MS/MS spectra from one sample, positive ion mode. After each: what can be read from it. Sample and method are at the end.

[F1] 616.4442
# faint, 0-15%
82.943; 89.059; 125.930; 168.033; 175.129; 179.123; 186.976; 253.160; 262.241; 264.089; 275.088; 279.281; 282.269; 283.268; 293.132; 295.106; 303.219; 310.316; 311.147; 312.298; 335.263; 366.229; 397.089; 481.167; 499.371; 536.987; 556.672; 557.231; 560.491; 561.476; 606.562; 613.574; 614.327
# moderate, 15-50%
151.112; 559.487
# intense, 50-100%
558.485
Fragments with one fitting formula: 151.112 C10H15O+, 89.059 C4H9O2+. No formula scored well. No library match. Observed at 10.6 min.

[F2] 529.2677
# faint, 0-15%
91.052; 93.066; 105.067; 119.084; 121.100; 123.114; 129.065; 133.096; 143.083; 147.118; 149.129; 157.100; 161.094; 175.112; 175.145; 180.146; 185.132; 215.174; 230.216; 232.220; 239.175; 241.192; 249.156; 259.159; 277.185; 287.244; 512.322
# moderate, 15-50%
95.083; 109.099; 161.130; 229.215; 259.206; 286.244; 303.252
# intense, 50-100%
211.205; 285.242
Fragments with one fitting formula: 147.118 C11H15+, 133.096 C5H13N2O2+. No formula scored well. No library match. Observed at 5.9 min.

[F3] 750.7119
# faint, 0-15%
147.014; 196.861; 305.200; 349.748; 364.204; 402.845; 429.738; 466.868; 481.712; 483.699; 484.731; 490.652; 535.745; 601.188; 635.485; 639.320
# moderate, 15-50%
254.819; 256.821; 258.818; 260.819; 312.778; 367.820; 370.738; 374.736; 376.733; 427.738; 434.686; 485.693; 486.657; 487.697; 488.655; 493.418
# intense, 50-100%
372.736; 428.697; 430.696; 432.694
Best ion formula, uncertain: C51H92NO2+. Some main peaks are unassigned, so the spectrum may be mixed. Observed at 12.0 min.

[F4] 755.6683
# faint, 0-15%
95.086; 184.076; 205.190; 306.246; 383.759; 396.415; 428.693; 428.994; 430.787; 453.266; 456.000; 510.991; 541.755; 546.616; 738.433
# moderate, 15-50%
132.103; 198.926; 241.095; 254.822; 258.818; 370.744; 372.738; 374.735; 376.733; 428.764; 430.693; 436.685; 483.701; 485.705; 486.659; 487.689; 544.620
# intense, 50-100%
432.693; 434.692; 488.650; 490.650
Fragments with one fitting formula: 132.103 C6H14NO2+, 95.086 C7H11+. No formula scored well. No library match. Observed at 10.0 min.

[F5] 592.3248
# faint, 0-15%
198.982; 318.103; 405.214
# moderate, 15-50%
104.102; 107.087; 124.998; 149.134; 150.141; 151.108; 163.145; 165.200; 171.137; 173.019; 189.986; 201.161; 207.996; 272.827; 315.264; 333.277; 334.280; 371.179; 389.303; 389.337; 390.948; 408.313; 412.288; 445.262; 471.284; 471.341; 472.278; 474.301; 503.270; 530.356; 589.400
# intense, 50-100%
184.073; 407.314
Best ion formula, uncertain: C28H51NO10P+. Estimated probability 0.60. Observed at 6.7 min.
Peak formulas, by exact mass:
- 474.301 = C24H45NO6P+
- 471.284 = C25H44O6P+
- 445.262 = C26H37O6+
- 408.313 = C24H42NO4+
- 407.314 = C25H43O4+
- 389.303 = C25H41O3+
- 333.277 = C22H37O2+
- 184.073 = C5H15NO4P+
- 171.137 = C10H19O2+
- 149.134 = C11H17+
- 107.087 = C8H11+
Chance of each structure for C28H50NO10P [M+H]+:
- 2-(prostaglandin H2)-glycero-3-phosphocholine, CCCCCC(O)C=CC1C2CC(OO2)C1CC=CCCCC(=O)OC(CO)COP(=O)([O-])OCC[N+](C)(C)C (19%)
- 2-(prostaglandin E2)-glycero-3-phosphocholine, CCCCCC(O)C=CC1C(O)CC(=O)C1CC=CCCCC(=O)OC(CO)COP(=O)([O-])OCC[N+](C)(C)C (12%)
- none of these (69%)

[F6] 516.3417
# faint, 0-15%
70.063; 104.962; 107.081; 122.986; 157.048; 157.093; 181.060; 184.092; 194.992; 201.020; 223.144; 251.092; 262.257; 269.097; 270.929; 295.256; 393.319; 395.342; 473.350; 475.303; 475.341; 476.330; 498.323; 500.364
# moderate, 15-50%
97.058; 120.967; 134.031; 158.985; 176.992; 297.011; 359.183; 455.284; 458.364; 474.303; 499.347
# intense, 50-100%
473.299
Best ion formula, uncertain: C25H52NNaO6P+. Observed at 7.7 min.

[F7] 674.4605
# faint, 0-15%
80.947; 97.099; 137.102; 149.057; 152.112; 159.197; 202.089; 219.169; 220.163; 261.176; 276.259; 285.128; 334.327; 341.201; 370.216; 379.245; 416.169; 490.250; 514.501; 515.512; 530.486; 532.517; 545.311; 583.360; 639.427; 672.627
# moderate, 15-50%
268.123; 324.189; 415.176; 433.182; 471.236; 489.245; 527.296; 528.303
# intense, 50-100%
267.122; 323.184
Best ion formula, uncertain: C39H64NO8+. Another ion of the same compound would help confirm this. Estimated probability 0.58. Observed at 7.9 min.
Peak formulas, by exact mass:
- 639.427 = C39H59O7+
- 545.311 = C31H45O8+
- 489.245 = C27H37O8+
- 433.182 = C23H29O8+
- 370.216 = C26H28NO+
- 323.184 = C18H27O5+
- 285.128 = C21H17O+
- 267.122 = C14H19O5+

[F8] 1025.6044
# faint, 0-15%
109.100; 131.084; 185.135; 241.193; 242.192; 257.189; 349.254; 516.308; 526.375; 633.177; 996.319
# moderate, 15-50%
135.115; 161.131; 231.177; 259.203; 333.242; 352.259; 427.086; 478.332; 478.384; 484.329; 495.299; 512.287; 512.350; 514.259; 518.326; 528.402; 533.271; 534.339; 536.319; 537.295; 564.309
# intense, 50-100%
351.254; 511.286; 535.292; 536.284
Best ion formula, uncertain: C54H89O18+. Observed at 5.8 min.

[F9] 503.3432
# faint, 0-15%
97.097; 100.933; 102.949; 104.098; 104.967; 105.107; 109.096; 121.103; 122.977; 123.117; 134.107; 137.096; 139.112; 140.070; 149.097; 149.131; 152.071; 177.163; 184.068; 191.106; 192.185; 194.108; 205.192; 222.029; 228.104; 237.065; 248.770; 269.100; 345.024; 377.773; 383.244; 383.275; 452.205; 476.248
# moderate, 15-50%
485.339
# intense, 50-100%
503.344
Fragments with one fitting formula: 149.097 C10H13O+, 123.117 C9H15+. No formula scored well. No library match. Observed at 7.4 min.

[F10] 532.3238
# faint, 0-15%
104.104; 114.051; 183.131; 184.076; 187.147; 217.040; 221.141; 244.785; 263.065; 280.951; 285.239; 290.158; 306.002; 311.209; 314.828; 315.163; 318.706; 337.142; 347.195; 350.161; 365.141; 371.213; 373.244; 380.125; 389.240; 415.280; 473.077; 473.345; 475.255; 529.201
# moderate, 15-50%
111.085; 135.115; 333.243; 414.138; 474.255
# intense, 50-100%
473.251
Best ion formula, uncertain: C28H47NNaO7+. Class: Fatty Acyls. Estimated probability 0.63. Observed at 5.6 min.
Peak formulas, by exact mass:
- 473.251 = C25H38NaO7+
- 415.280 = C24H40NaO4+
- 350.161 = C18H24NO6+
- 333.243 = C21H33O3+
- 184.076 = C12H10NO+

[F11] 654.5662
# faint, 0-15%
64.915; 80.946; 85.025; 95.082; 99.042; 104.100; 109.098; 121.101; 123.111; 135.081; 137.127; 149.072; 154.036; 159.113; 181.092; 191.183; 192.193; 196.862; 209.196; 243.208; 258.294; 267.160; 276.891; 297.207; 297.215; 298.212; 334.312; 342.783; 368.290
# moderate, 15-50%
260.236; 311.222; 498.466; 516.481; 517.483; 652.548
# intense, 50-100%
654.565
Best ion formula, uncertain: C39H76NO6+. Observed at 9.2 min.

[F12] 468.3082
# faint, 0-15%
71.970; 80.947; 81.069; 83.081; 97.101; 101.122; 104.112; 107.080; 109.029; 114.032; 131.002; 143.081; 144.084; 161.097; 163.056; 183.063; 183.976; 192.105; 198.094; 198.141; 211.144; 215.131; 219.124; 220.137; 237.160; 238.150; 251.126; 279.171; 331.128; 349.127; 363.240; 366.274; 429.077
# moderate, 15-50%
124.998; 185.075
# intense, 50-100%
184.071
Best ion formula, uncertain: C22H47NO7P+. Observed at 5.7 min.

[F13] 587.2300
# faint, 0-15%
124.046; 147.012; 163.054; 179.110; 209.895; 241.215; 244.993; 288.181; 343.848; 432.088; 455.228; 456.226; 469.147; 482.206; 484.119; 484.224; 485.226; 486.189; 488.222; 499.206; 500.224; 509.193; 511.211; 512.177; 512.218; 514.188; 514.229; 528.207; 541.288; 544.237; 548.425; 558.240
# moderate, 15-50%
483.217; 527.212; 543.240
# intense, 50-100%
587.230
Neutral losses: CO2 to 543.240, C2H4O2 to 527.212. No formula scored well. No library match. Observed at 7.3 min.

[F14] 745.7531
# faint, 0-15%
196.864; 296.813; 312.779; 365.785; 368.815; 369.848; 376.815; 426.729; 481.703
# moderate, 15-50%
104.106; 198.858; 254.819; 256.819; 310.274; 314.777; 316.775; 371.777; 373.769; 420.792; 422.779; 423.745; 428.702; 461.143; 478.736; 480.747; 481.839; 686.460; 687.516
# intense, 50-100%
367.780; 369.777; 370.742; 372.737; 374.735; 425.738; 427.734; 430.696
Fragments with one fitting formula: 104.106 C5H14NO+. Possible markers: 104.106 (choline). No formula scored well. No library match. Observed at 11.1 min.

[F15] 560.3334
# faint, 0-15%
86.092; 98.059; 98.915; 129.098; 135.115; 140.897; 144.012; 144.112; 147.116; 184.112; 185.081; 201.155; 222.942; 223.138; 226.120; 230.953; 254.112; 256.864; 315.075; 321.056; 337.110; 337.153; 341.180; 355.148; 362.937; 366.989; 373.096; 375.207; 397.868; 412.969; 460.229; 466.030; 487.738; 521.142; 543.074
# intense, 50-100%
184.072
Best ion formula, uncertain: C28H51NO8P+. Class: Glycerophospholipids. Estimated probability 0.82. Observed at 4.7 min.
Peak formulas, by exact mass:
- 226.120 = C8H21NO4P+
- 185.081 = C9H13O4+
- 184.112 = C13H14N+
- 184.072 = C5H15NO4P+
- 147.116 = C11H15+
- 98.059 = C5H8NO+

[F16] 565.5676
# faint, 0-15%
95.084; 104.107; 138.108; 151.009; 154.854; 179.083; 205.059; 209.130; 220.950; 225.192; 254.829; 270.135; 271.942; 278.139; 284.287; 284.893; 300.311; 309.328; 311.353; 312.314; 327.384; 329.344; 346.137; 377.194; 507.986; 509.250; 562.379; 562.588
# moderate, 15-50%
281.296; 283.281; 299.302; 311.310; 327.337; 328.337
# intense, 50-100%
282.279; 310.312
Best ion formula, uncertain: C36H73N2O2+. Estimated probability 0.58. Observed at 10.6 min.
Peak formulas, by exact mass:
- 327.337 = C20H43N2O+
- 310.312 = C20H40NO+
- 309.328 = C20H41N2+
- 282.279 = C18H36NO+
- 281.296 = C18H37N2+
- 104.107 = C5H14NO+
Chance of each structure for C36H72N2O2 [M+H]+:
- N-[2-(hexadecanoylamino)ethyl]octadecanamide, CCCCCCCCCCCCCCCCCC(=O)NCCNC(=O)CCCCCCCCCCCCCCC (38%)
- N-[4-(hexadecanoylamino)butyl]hexadecanamide, CCCCCCCCCCCCCCCC(=O)NCCCCNC(=O)CCCCCCCCCCCCCCC (4%)
- none of these (58%)

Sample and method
Source: Porites
Acquired on: maXis
Study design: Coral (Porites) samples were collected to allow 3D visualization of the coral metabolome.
Material: coral tissue
Title: 3D Coral Metabolomics
Tags: coral
MassIVE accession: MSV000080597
